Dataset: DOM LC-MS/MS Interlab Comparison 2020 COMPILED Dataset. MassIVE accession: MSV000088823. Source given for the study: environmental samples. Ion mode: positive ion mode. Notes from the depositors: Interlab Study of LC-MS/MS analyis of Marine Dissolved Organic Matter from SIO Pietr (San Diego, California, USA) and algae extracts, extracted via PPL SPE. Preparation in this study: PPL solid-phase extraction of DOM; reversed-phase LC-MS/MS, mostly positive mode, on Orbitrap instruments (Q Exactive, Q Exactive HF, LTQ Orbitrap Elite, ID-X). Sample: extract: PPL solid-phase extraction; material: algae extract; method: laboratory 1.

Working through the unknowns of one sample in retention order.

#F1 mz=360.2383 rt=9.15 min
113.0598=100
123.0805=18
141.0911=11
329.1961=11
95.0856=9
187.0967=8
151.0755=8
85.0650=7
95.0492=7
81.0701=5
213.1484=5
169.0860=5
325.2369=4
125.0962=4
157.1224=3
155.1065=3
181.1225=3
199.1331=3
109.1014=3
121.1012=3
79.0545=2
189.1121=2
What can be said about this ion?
Ion C18H34NO6+, likely [M+NH4]+ of C18H30O6; structure open. (p = 0.84).
Annotated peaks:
  m/z 329.1961 C17H29O6+ (CH5N lost)
  m/z 213.1484 C12H21O3+
  m/z 187.0967 C9H15O4+
  m/z 169.0860 C9H13O3+
  m/z 151.0755 C9H11O2+
  m/z 141.0911 C8H13O2+
  m/z 125.0962 C8H13O+
  m/z 123.0805 C8H11O+
  m/z 113.0598 C6H9O2+
  m/z 95.0856 C7H11+
  m/z 95.0492 C6H7O+
  m/z 85.0650 C5H9O+
  m/z 81.0701 C6H9+

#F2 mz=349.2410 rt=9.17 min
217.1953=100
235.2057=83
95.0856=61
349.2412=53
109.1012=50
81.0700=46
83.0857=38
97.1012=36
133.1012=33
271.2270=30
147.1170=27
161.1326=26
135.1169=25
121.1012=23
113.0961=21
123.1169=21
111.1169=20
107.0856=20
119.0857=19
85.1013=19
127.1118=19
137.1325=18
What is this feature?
Best ion formula, uncertain: C17H34NO6+. What was isolated is the M+1 isotope of that ion. (p = 0.56)

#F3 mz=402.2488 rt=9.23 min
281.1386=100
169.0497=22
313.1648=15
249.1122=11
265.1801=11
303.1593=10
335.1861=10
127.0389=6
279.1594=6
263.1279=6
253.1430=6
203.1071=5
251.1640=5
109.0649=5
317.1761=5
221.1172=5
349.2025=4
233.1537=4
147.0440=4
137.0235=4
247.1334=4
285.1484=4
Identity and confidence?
Ion C20H36NO7+, likely [M+NH4]+ of C20H32O7; structure open. Much of the strong signal is not assigned to this ion.

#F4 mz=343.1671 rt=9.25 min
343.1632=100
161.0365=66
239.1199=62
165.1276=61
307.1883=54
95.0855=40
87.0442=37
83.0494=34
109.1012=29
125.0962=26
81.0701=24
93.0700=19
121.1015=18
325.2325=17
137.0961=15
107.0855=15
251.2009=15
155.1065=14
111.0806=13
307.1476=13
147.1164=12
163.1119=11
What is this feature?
Tentative formulas, best first: C17H28O5P+ 0.86; C18H28ClO4+ 0.11. If C17H28O5P+: main product ions: 251.2009 C16H27O2+, 165.1276 C11H17O+, 163.1119 C11H15O+, 161.0365 C6H10O3P+, 155.1065 C9H15O2+, 147.1164 C11H15+, 137.0961 C9H13O+, 125.0962 C8H13O+, 111.0806 C7H11O+, 109.1012 C8H13+, 107.0855 C8H11+, 95.0855 C7H11+, 93.0700 C7H9+, 87.0442 C4H7O2+, 83.0494 C5H7O+, 81.0701 C6H9+.

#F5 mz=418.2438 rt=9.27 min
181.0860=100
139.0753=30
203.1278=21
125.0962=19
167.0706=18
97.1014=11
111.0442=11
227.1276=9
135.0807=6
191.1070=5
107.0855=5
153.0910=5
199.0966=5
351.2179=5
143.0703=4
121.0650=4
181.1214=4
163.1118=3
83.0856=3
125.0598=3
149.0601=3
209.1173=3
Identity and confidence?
Ion C20H36NO8+, likely [M+NH4]+ of C20H32O8; structure open. (p = 0.89).
Annotated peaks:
  m/z 227.1276 C12H19O4+
  m/z 203.1278 C10H19O4+
  m/z 199.0966 C10H15O4+
  m/z 191.1070 C12H15O2+
  m/z 181.0860 C10H13O3+
  m/z 167.0706 C9H11O3+
  m/z 153.0910 C9H13O2+
  m/z 139.0753 C8H11O2+
  m/z 135.0807 C9H11O+
  m/z 125.0962 C8H13O+
  m/z 111.0442 C6H7O2+
  m/z 107.0855 C8H11+
  m/z 97.1014 C7H13+

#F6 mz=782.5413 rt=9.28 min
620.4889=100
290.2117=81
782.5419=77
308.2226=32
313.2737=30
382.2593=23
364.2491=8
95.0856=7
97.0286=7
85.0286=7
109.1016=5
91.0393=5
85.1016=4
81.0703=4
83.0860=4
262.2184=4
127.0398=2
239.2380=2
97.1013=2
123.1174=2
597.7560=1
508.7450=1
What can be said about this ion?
Losses from the precursor: C6H10O5 to 620.4889. Low-mass fragments fit 109.1016 C8H13+, 97.0286 C5H5O2+, 95.0856 C7H11+, 85.0286 C4H5O2+.

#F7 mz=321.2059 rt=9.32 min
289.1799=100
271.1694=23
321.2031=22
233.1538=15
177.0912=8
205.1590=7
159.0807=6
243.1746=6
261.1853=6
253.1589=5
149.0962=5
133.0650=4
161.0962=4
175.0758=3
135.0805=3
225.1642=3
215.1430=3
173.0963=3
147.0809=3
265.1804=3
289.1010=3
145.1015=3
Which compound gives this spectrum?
Ion C19H29O4+, likely [M+H]+ of C19H28O4; structure open. (p = 0.88).
Annotated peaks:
  m/z 321.2031 C19H29O4+ (precursor)
  m/z 289.1799 C18H25O3+ (CH4O lost)
  m/z 271.1694 C18H23O2+ (CH6O2 lost)
  m/z 261.1853 C17H25O2+ (C2H4O2 lost)
  m/z 253.1589 C18H21O+ (CH8O3 lost)
  m/z 243.1746 C17H23O+ (C2H6O3 lost)
  m/z 233.1538 C15H21O2+ (C4H8O2 lost)
  m/z 205.1590 C14H21O+
  m/z 177.0912 C11H13O2+
  m/z 159.0807 C11H11O+
  m/z 149.0962 C10H13O+

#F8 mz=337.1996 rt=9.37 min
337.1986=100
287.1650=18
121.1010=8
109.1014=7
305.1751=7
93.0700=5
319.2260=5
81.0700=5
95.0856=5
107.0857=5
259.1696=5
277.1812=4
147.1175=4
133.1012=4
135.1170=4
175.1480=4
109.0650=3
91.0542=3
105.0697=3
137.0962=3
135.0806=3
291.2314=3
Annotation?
Losses from the precursor: C6H10O5 to 175.1480. Low-mass fragments fit 147.1175 C11H15+, 137.0962 C9H13O+, 135.1170 C10H15+, 135.0806 C9H11O+, 133.1012 C10H13+, 109.1014 C8H13+, 109.0650 C7H9O+, 107.0857 C8H11+, 105.0697 C8H9+, 95.0856 C7H11+, 93.0700 C7H9+, 91.0542 C7H7+, 81.0700 C6H9+. Commonly read as 91.0542 (benzyl or tropylium), though other structures fit.

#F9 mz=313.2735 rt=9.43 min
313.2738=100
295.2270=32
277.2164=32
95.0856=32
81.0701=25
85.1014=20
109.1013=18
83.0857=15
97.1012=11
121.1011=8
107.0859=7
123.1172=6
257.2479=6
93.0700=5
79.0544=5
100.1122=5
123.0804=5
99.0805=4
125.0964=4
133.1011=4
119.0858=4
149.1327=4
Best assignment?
Ion formula C19H37O3+; adduct and structure open. (p = 0.99).
Annotated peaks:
  m/z 313.2738 C19H37O3+ (precursor)
  m/z 257.2479 C16H33O2+ (C3H4O lost)
  m/z 149.1327 C11H17+
  m/z 133.1011 C10H13+
  m/z 125.0964 C8H13O+
  m/z 123.1172 C9H15+
  m/z 123.0804 C8H11O+
  m/z 119.0858 C9H11+
  m/z 109.1013 C8H13+
  m/z 107.0859 C8H11+
  m/z 99.0805 C6H11O+
  m/z 97.1012 C7H13+
  m/z 95.0856 C7H11+
  m/z 93.0700 C7H9+
  m/z 85.1014 C6H13+
  m/z 83.0857 C6H11+
  m/z 81.0701 C6H9+
  m/z 79.0544 C6H7+

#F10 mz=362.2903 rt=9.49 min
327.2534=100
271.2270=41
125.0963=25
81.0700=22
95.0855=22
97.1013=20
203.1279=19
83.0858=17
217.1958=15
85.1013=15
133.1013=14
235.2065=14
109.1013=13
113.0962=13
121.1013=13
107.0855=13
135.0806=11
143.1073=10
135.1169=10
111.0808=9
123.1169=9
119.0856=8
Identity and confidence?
Tentatively the lipid MG 16:1;O (C19H36O5, [M+NH4]+). (p = 0.65).
Annotated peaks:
  m/z 327.2534 C19H35O4+ (H2O + NH3 lost)
  m/z 271.2270 C16H31O3+ (C3H9NO2 lost)
  m/z 235.2065 C16H27O+
  m/z 217.1958 C16H25+
  m/z 203.1279 C10H19O4+
  m/z 143.1073 C8H15O2+
  m/z 135.1169 C10H15+
  m/z 135.0806 C9H11O+
  m/z 133.1013 C10H13+
  m/z 125.0963 C8H13O+
  m/z 123.1169 C9H15+
  m/z 119.0856 C9H11+
  m/z 113.0962 C7H13O+
  m/z 111.0808 C7H11O+
  m/z 109.1013 C8H13+
  m/z 107.0855 C8H11+
  m/z 97.1013 C7H13+
  m/z 95.0855 C7H11+
  m/z 85.1013 C6H13+
  m/z 83.0858 C6H11+
  m/z 81.0700 C6H9+

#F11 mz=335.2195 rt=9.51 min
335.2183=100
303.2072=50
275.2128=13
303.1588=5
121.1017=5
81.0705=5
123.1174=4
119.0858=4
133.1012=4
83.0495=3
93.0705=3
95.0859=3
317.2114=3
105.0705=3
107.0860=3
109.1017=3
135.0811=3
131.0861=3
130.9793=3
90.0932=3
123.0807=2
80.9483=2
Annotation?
Ion formula C18H32NaO4+; adduct and structure open. Another ion of the same compound would help confirm this.

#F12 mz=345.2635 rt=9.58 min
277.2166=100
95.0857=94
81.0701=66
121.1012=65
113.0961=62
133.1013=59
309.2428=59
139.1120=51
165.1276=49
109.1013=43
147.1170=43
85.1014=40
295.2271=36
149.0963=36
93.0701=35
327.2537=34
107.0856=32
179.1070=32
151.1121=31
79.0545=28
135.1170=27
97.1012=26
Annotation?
Tentatively the lipid FA 18:1;O3 methyl ester (C19H36O5, [M+H]+). (p = 0.54).
Annotated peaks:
  m/z 327.2537 C19H35O4+ (H2O lost)
  m/z 309.2428 C19H33O3+ (2 H2O lost)
  m/z 295.2271 C18H31O3+ (CH6O2 lost)
  m/z 277.2166 C18H29O2+ (CH8O3 lost)
  m/z 179.1070 C11H15O2+
  m/z 165.1276 C11H17O+
  m/z 151.1121 C10H15O+
  m/z 149.0963 C10H13O+
  m/z 147.1170 C11H15+
  m/z 139.1120 C9H15O+
  m/z 135.1170 C10H15+
  m/z 133.1013 C10H13+
  m/z 113.0961 C7H13O+
  m/z 109.1013 C8H13+
  m/z 107.0856 C8H11+
  m/z 97.1012 C7H13+
  m/z 95.0857 C7H11+
  m/z 93.0701 C7H9+
  m/z 85.1014 C6H13+
  m/z 81.0701 C6H9+
  m/z 79.0545 C6H7+

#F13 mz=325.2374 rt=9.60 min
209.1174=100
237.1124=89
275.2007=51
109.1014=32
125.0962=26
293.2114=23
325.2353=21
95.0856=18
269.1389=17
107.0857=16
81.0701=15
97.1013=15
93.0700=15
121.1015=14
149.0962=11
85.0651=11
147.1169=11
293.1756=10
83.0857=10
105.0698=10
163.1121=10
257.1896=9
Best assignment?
Ion C19H33O4+, likely [M+H]+ of C19H32O4; structure open. (p = 0.75).
Annotated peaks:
  m/z 325.2353 C19H33O4+ (precursor)
  m/z 293.2114 C18H29O3+ (CH4O lost)
  m/z 275.2007 C18H27O2+ (CH6O2 lost)
  m/z 257.1896 C18H25O+ (CH8O3 lost)
  m/z 209.1174 C12H17O3+
  m/z 163.1121 C11H15O+
  m/z 149.0962 C10H13O+
  m/z 147.1169 C11H15+
  m/z 125.0962 C8H13O+
  m/z 109.1014 C8H13+
  m/z 107.0857 C8H11+
  m/z 105.0698 C8H9+
  m/z 97.1013 C7H13+
  m/z 95.0856 C7H11+
  m/z 93.0700 C7H9+
  m/z 85.0651 C5H9O+
  m/z 83.0857 C6H11+
  m/z 81.0701 C6H9+

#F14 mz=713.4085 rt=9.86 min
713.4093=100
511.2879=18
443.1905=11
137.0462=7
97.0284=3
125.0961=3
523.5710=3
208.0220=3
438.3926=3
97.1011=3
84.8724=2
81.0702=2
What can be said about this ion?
Ion C35H62NaO13+, likely [M+Na]+ of C35H62O13; structure open. This scan alone may not settle the call. (p = 0.77).
Annotated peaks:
  m/z 713.4093 C35H62NaO13+ (precursor)
  m/z 511.2879 C25H44NaO9+
  m/z 125.0961 C8H13O+
  m/z 97.1011 C7H13+
  m/z 97.0284 C5H5O2+
  m/z 81.0702 C6H9+

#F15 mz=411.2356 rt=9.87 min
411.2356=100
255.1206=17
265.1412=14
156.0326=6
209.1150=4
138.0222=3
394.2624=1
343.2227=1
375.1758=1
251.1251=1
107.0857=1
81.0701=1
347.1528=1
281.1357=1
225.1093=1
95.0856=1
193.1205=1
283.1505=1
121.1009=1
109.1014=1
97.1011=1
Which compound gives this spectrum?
Best ion formula, uncertain: C20H36NaO7+. (p = 0.81).
Annotated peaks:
  m/z 411.2356 C20H36NaO7+ (precursor)
  m/z 281.1357 C13H22NaO5+
  m/z 265.1412 C13H22NaO4+
  m/z 255.1206 C11H20NaO5+
  m/z 251.1251 C12H20NaO4+
  m/z 209.1150 C10H18NaO3+
  m/z 107.0857 C8H11+
  m/z 81.0701 C6H9+

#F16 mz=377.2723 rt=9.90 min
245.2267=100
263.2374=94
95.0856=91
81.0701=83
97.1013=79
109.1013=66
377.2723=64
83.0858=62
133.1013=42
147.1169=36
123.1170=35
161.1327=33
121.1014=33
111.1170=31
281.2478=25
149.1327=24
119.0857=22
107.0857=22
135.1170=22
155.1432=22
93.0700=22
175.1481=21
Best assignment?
Tentative formulas, best first: C20H41O4S+ 0.89. Top candidate: [M+H]+ of C20H40O4S. If C20H41O4S+: peaks explained: 281.2478 C18H33O2+, 263.2374 C18H31O+, 245.2267 C18H29+, 175.1481 C13H19+, 161.1327 C12H17+, 155.1432 C10H19O+, 149.1327 C11H17+, 147.1169 C11H15+, 135.1170 C10H15+, 133.1013 C10H13+, 123.1170 C9H15+, 119.0857 C9H11+, 111.1170 C8H15+, 109.1013 C8H13+, 107.0857 C8H11+, 97.1013 C7H13+, 95.0856 C7H11+, 93.0700 C7H9+, 83.0858 C6H11+, 81.0701 C6H9+.

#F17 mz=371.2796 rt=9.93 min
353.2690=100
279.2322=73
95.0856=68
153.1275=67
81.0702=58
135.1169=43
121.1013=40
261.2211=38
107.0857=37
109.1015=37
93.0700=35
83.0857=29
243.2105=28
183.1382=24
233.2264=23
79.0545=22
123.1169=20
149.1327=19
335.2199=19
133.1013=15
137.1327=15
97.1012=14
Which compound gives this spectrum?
Tentatively the lipid MG 18:2;O (C21H38O5, [M+H]+). (p = 0.68).
Annotated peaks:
  m/z 353.2690 C21H37O4+ (H2O lost)
  m/z 279.2322 C18H31O2+ (C3H8O3 lost)
  m/z 261.2211 C18H29O+
  m/z 243.2105 C18H27+
  m/z 233.2264 C17H29+
  m/z 183.1382 C11H19O2+
  m/z 153.1275 C10H17O+
  m/z 149.1327 C11H17+
  m/z 137.1327 C10H17+
  m/z 135.1169 C10H15+
  m/z 133.1013 C10H13+
  m/z 123.1169 C9H15+
  m/z 109.1015 C8H13+
  m/z 107.0857 C8H11+
  m/z 97.1012 C7H13+
  m/z 95.0856 C7H11+
  m/z 93.0700 C7H9+
  m/z 83.0857 C6H11+
  m/z 81.0702 C6H9+
  m/z 79.0545 C6H7+

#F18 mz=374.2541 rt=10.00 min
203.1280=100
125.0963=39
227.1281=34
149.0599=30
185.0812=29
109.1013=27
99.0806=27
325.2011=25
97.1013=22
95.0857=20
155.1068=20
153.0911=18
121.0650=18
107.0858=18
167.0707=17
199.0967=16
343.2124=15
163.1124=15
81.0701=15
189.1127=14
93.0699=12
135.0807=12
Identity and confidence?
Ion C19H36NO6+, likely [M+NH4]+ of C19H32O6; structure open. (p = 0.84).
Annotated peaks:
  m/z 343.2124 C18H31O6+ (CH5N lost)
  m/z 325.2011 C18H29O5+ (CH7NO lost)
  m/z 227.1281 C12H19O4+
  m/z 203.1280 C10H19O4+
  m/z 199.0967 C10H15O4+
  m/z 189.1127 C9H17O4+
  m/z 185.0812 C9H13O4+
  m/z 167.0707 C9H11O3+
  m/z 163.1124 C11H15O+
  m/z 155.1068 C9H15O2+
  m/z 153.0911 C9H13O2+
  m/z 149.0599 C9H9O2+
  m/z 135.0807 C9H11O+
  m/z 125.0963 C8H13O+
  m/z 121.0650 C8H9O+
  m/z 109.1013 C8H13+
  m/z 107.0858 C8H11+
  m/z 99.0806 C6H11O+
  m/z 97.1013 C7H13+
  m/z 95.0857 C7H11+
  m/z 93.0699 C7H9+
  m/z 81.0701 C6H9+

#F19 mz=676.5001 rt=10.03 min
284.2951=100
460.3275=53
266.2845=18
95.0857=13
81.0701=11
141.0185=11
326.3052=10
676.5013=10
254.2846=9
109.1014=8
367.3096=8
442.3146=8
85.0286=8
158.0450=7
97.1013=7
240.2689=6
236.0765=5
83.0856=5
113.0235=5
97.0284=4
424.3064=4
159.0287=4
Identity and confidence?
Ion C36H70NO10+, likely [M+H]+ of C36H69NO10; structure open. (p = 0.75).
Annotated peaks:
  m/z 676.5013 C36H70NO10+ (precursor)
  m/z 460.3275 C24H46NO7+
  m/z 326.3052 C20H40NO2+
  m/z 284.2951 C18H38NO+
  m/z 266.2845 C18H36N+
  m/z 254.2846 C17H36N+
  m/z 240.2689 C16H34N+
  m/z 236.0765 C8H14NO7+
  m/z 159.0287 C6H7O5+
  m/z 158.0450 C6H8NO4+
  m/z 141.0185 C6H5O4+
  m/z 113.0235 C5H5O3+
  m/z 109.1014 C8H13+
  m/z 97.1013 C7H13+
  m/z 97.0284 C5H5O2+
  m/z 95.0857 C7H11+
  m/z 85.0286 C4H5O2+
  m/z 83.0856 C6H11+
  m/z 81.0701 C6H9+

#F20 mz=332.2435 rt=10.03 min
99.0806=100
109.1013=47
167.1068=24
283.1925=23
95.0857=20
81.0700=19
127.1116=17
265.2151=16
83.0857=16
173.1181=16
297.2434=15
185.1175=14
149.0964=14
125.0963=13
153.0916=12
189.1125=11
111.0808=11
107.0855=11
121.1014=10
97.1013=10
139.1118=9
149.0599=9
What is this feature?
Ion C17H34NO5+, likely [M+NH4]+ of C17H30O5; structure open. (p = 0.85).
Annotated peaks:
  m/z 189.1125 C9H17O4+
  m/z 185.1175 C10H17O3+
  m/z 173.1181 C9H17O3+
  m/z 167.1068 C10H15O2+
  m/z 153.0916 C9H13O2+
  m/z 149.0964 C10H13O+
  m/z 149.0599 C9H9O2+
  m/z 139.1118 C9H15O+
  m/z 127.1116 C8H15O+
  m/z 125.0963 C8H13O+
  m/z 111.0808 C7H11O+
  m/z 109.1013 C8H13+
  m/z 107.0855 C8H11+
  m/z 99.0806 C6H11O+
  m/z 97.1013 C7H13+
  m/z 95.0857 C7H11+
  m/z 83.0857 C6H11+
  m/z 81.0700 C6H9+

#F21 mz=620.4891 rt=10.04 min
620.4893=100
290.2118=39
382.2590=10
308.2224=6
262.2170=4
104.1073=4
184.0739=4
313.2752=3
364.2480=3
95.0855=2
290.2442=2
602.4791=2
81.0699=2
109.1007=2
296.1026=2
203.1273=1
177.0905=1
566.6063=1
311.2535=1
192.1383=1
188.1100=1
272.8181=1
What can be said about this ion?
Best ion formula, uncertain: C37H66NO6+. (p = 0.84).
Annotated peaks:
  m/z 620.4893 C37H66NO6+ (precursor)
  m/z 602.4791 C37H64NO5+ (H2O lost)
  m/z 382.2590 C21H36NO5+
  m/z 364.2480 C21H34NO4+
  m/z 313.2752 C19H37O3+
  m/z 308.2224 C18H30NO3+
  m/z 290.2118 C18H28NO2+
  m/z 262.2170 C17H28NO+
  m/z 109.1007 C8H13+
  m/z 104.1073 C5H14NO+
  m/z 95.0855 C7H11+
  m/z 81.0699 C6H9+

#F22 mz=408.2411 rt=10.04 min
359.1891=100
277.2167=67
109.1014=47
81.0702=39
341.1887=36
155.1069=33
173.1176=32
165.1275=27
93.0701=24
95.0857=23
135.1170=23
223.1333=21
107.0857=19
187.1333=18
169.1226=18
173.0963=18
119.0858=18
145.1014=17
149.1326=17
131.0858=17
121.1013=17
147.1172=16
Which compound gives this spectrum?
Ion C19H38NO6S+, likely [M+NH4]+ of C19H34O6S; structure open. (p = 0.73).
Annotated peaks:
  m/z 359.1891 C18H31O5S+ (CH7NO lost)
  m/z 277.2167 C18H29O2+
  m/z 223.1333 C13H19O3+
  m/z 187.1333 C10H19O3+
  m/z 173.1176 C9H17O3+
  m/z 173.0963 C12H13O+
  m/z 169.1226 C10H17O2+
  m/z 165.1275 C11H17O+
  m/z 155.1069 C9H15O2+
  m/z 149.1326 C11H17+
  m/z 147.1172 C11H15+
  m/z 145.1014 C11H13+
  m/z 135.1170 C10H15+
  m/z 131.0858 C10H11+
  m/z 119.0858 C9H11+
  m/z 109.1014 C8H13+
  m/z 107.0857 C8H11+
  m/z 95.0857 C7H11+
  m/z 93.0701 C7H9+
  m/z 81.0702 C6H9+
